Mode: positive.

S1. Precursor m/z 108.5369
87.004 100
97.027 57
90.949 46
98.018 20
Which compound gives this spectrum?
Reads as inorganic or metal-containing ion. This scan alone may not settle the call. (p = 0.78). It comes off at 1.3 min.

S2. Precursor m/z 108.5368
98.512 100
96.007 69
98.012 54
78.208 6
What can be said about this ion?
Reads as inorganic or metal-containing ion. This scan alone may not settle the call. (p = 0.76). It comes off at 1.3 min.

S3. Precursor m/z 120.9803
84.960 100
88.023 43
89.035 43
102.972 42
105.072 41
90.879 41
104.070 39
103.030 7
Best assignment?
Losses from the precursor: 2 H2O to 84.960. Formula: undetermined. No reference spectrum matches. It comes off at 1.4 min.

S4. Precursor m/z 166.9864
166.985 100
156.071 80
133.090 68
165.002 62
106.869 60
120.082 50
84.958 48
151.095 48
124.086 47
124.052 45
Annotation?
Reads as inorganic or metal-containing ion. This scan alone may not settle the call. (p = 0.69). It comes off at 1.4 min.

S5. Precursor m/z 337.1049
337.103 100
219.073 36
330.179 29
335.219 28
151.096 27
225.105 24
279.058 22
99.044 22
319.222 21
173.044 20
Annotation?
Ion formula probably C18H18NaO5+. Another ion of the same compound would help confirm this. Some main peaks are unassigned, so the spectrum may be mixed. It comes off at 1.5 min.

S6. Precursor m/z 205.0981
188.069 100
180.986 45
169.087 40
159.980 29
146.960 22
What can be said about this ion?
Ion formula probably C11H13N2O2+. Some main peaks are unassigned, so the spectrum may be mixed. It comes off at 1.6 min.

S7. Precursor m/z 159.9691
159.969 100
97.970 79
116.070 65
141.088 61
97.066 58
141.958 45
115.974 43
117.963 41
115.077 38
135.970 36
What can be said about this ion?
Ion formula probably C4H2NO4S+. This scan alone may not settle the call. Some main peaks are unassigned, so the spectrum may be mixed. It comes off at 1.7 min.

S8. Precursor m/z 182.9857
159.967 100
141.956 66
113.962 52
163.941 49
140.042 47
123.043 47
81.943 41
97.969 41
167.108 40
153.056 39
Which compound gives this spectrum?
Reads as inorganic or metal-containing ion. This scan alone may not settle the call. (p = 0.78). It comes off at 1.7 min.

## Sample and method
Species: Homo sapiens
MS platform: maXis
Study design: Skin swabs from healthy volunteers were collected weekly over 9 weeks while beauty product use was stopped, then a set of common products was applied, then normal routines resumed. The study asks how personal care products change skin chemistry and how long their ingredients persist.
Run details: clinical group: healthy; time: week 9; treatment: personal products resumed; material: skin swab, Face; method: C18 positive ESI, maXis Q-TOF
Data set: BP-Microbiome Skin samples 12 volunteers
